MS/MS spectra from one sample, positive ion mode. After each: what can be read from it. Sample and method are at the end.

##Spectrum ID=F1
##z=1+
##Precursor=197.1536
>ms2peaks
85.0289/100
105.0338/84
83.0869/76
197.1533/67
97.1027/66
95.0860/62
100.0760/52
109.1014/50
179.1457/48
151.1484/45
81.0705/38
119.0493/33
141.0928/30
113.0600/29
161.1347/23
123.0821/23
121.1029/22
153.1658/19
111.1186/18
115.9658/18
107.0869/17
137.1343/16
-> Composition C12H21O2+; not identified further. Observed at 5.0 min.

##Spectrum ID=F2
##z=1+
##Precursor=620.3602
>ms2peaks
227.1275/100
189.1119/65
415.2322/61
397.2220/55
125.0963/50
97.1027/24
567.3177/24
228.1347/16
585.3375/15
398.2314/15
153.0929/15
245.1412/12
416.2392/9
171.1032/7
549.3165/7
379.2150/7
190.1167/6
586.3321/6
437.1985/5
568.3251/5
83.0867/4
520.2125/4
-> Ion formula probably C30H54NO12+. Observed at 4.9 min.
Fragment ions: 83.0867 = C6H11+ | 125.0963 = C8H13O+ | 189.1119 = C9H17O4+ | 227.1275 = C12H19O4+ | 245.1412 = C15H19NO2+• | 397.2220 = C21H33O7+ | 398.2314 = C21H34O7+• | 415.2322 = C21H35O8+ | 567.3177 = C30H47O10+ (loss of 2 H2O + NH3)

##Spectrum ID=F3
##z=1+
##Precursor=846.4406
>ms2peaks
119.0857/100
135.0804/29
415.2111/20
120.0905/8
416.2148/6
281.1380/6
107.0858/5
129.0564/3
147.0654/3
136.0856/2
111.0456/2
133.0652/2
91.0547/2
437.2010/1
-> Ion formula probably C48H64NO12+. This ion alone may not settle the call. Confidence 0.75. Observed at 4.9 min.
Fragment ions: 107.0858 = C8H11+ | 119.0857 = C9H11+ | 135.0804 = C9H11O+ | 281.1380 = C15H21O5+ | 415.2111 = C24H31O6+

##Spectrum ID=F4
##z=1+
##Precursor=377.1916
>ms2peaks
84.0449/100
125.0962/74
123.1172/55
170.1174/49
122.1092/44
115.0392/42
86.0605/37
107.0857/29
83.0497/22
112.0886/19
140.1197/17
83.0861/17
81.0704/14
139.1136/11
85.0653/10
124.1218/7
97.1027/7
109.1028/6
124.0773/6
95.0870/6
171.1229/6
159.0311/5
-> Ion formula probably C16H29N2O8+. The call may need more than this one scan. Confidence 0.52. Observed at 5.0 min.
Fragment ions: 81.0704 = C6H9+ | 83.0497 = C5H7O+ | 83.0861 = C6H11+ | 84.0449 = C4H6NO+ | 85.0653 = C5H9O+ | 86.0605 = C4H8NO+ | 107.0857 = C8H11+ | 115.0392 = C5H7O3+ | 123.1172 = C9H15+ | 125.0962 = C8H13O+ | 170.1174 = C9H16NO2+

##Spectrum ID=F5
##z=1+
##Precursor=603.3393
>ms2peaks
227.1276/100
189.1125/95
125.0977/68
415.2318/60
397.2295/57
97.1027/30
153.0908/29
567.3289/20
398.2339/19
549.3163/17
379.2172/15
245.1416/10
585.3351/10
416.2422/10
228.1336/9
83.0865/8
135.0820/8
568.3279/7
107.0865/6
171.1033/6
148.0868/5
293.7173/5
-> Ion formula probably C30H51O12+. This ion alone may not settle the call. Observed at 4.9 min.

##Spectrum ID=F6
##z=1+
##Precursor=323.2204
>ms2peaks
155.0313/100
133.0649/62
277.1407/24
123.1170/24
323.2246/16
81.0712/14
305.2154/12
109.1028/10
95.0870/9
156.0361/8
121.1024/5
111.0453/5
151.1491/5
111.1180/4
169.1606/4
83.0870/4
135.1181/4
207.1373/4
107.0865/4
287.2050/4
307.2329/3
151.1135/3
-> Ion formula probably C19H31O4+. This scan alone may not settle the call. Much of the strong signal is not assigned to this ion. Observed at 5.0 min.

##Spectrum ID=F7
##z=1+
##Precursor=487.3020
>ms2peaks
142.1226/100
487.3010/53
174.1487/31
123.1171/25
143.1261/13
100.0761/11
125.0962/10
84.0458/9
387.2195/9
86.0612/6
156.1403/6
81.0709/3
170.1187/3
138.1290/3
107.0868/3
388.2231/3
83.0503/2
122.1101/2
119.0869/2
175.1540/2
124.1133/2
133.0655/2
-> Low-mass fragments fit 125.0962 C8H13O+, 123.1171 C9H15+, 100.0761 C5H10NO+. No formula scored well. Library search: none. Observed at 5.0 min.

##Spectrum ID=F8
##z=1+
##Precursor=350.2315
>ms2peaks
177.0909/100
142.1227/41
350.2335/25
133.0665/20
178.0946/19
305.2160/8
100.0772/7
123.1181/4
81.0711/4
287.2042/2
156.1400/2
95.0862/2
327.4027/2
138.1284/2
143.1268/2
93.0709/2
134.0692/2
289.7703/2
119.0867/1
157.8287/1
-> Low-mass fragments fit 142.1227 C8H16NO+. Tentative formulas, best first: C20H32NO4+ (score 0.44, explains 39%). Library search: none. Observed at 4.9 min.

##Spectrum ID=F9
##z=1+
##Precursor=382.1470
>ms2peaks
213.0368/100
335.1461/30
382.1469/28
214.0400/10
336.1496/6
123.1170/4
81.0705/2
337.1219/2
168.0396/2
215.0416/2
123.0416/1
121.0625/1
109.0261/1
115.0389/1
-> Ion formula probably C16H25NNaO8+. Confidence 0.64. Observed at 5.0 min.
Fragment ions: 123.1170 = C9H15+ | 213.0368 = C7H10NaO6+ | 382.1469 = C16H25NNaO8+ (precursor)

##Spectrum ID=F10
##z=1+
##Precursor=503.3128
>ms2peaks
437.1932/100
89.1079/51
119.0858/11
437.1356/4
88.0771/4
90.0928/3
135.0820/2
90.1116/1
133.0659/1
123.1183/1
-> Ion formula probably C26H48O7P+. This ion alone may not settle the call. Much of the strong signal is not assigned to this ion. Observed at 4.9 min.

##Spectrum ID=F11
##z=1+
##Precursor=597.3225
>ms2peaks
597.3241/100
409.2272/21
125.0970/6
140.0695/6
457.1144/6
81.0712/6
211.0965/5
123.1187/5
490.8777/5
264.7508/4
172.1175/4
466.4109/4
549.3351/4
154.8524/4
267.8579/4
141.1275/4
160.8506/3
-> Ion formula probably C29H50NaO11+. This scan alone may not settle the call. Observed at 4.8 min.

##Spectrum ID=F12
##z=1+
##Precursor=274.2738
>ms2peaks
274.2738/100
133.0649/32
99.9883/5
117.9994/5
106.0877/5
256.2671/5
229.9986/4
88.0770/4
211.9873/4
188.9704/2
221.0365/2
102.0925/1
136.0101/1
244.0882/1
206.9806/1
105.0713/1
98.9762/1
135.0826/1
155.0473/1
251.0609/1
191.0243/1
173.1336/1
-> Composition C16H36NO2+; not identified further. Observed at 4.8 min.

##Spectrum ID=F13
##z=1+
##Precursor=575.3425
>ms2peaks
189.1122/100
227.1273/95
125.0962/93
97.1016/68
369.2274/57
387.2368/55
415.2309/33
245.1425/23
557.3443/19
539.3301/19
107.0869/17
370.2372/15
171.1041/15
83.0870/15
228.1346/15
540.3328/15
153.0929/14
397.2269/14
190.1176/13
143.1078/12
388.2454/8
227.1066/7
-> Ion formula probably C29H51O11+. Observed at 4.8 min.
Fragment ions: 97.1016 = C7H13+ | 125.0962 = C8H13O+ | 143.1078 = C8H15O2+ | 189.1122 = C9H17O4+ | 227.1066 = C15H15O2+ | 369.2274 = C20H33O6+ | 370.2372 = C20H34O6+• | 540.3328 = C29H48O9+•

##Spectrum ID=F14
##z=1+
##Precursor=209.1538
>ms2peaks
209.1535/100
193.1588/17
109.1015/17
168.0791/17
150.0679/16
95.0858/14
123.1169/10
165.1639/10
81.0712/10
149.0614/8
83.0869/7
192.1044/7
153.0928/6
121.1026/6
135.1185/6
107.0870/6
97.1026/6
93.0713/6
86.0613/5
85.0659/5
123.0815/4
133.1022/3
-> Composition C13H21O2+; not identified further. Observed at 5.0 min.

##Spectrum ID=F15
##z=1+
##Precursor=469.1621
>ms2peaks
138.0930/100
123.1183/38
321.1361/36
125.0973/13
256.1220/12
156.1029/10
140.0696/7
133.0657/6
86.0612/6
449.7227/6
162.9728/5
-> Composition C24H30KO7+; not identified further. This ion alone may not settle the call. Observed at 4.8 min.

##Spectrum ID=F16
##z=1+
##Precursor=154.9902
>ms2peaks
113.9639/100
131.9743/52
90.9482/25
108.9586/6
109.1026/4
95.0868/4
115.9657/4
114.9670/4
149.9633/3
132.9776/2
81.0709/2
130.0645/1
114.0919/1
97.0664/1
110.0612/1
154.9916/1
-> Reads as inorganic or metal-containing ion. Confidence 0.80. Observed at 4.8 min.

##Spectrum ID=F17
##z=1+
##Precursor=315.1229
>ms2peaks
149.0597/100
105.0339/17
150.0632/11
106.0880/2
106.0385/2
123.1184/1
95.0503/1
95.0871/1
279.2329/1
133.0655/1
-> Likely Diethylene glycol dibenzoate, O=C(OCCOCCOC(=O)c1ccccc1)c1ccccc1 or a close isomer (C18H18O5, [M+H]+). Confidence 0.89. Observed at 5.1 min.
Candidates for C18H18O5 [M+H]+, with the chance of each: Diethylene glycol dibenzoate, O=C(OCCOCCOC(=O)c1ccccc1)c1ccccc1, p=0.42 | something else, p=0.58
Fragment ions: 105.0339 = C7H5O+ | 149.0597 = C9H9O2+

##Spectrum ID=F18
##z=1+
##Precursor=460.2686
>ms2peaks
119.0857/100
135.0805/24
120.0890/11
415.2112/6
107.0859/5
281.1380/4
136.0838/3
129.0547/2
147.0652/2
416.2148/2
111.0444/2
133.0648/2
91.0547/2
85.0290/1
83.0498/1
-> Ion formula probably C26H38NO6+. This scan alone may not settle the call. Confidence 0.86. Observed at 4.9 min.
Fragment ions: 107.0859 = C8H11+ | 119.0857 = C9H11+ | 135.0805 = C9H11O+ | 415.2112 = C24H31O6+ (loss of C2H7N)

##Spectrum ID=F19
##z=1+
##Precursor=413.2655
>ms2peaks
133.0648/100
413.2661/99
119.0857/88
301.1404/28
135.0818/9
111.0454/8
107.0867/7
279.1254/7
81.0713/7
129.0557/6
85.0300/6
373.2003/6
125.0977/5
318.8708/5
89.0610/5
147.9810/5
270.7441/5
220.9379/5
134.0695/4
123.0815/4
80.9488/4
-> Likely formula C24H38O4 ([M+Na]+, ion C24H38NaO4+). Class: Benzene and substituted derivatives. This scan alone may not settle the call. Confidence 0.83. Observed at 4.8 min.
Candidates for C24H38O4 [M+Na]+, with the chance of each: Bis(2-ethylhexyl) terephthalate, CCCCC(CC)COC(=O)c1ccc(C(=O)OCC(CC)CCCC)cc1, p=0.30 | dioctyl benzene-1,4-dicarboxylate, CCCCCCCCOC(=O)c1ccc(C(=O)OCCCCCCCC)cc1, p=0.13 | bis(2-ethylhexyl) benzene-1,3-dicarboxylate, CCCCC(CC)COC(=O)c1cccc(C(=O)OCC(CC)CCCC)c1, p=0.04 | something else, p=0.53
Fragment ions: 107.0867 = C8H11+ | 119.0857 = C9H11+ | 129.0557 = C6H9O3+ | 133.0648 = C9H9O+ | 413.2661 = C24H38NaO4+ (precursor)

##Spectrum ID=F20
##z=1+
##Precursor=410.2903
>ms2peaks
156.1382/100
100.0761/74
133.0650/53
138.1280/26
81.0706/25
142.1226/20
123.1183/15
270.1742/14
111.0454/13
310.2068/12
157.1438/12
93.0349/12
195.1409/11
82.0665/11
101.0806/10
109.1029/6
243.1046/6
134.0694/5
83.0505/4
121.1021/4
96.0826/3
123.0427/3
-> Tentative formulas, best first: C23H40NO5+ (score 0.77, explains 51%). Under C23H40NO5+: main product ions: 156.1382 C9H18NO+, 142.1226 C8H16NO+, 138.1280 C9H16N+, 133.0650 C9H9O+, 100.0761 C5H10NO+, 81.0706 C6H9+. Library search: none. Observed at 5.0 min.

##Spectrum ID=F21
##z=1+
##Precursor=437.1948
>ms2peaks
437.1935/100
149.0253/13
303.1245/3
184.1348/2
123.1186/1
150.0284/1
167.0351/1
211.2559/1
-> Ion formula probably C24H30NaO6+. This scan alone may not settle the call. Observed at 4.8 min.

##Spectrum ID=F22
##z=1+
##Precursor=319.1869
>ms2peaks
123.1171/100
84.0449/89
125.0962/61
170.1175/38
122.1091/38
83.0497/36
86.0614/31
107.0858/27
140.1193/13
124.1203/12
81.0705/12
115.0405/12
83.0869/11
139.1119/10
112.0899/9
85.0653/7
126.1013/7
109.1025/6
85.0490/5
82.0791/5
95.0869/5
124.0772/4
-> Likely formula C14H23NO6 ([M+NH4]+, ion C14H27N2O6+). Class: Fatty Acyls. This ion alone may not settle the call. Confidence 0.87. Observed at 4.9 min.
Fragment ions: 81.0705 = C6H9+ | 83.0497 = C5H7O+ | 84.0449 = C4H6NO+ | 85.0653 = C5H9O+ | 107.0858 = C8H11+ | 123.1171 = C9H15+ | 125.0962 = C8H13O+ | 139.1119 = C9H15O+ | 170.1175 = C9H16NO2+

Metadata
Listed for the study as a whole: Homo sapiens, environmental samples
Instrument: Orbitrap (Q-Exactive)
Study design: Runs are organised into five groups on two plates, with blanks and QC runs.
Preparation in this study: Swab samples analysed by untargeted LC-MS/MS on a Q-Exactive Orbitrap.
Material: swab
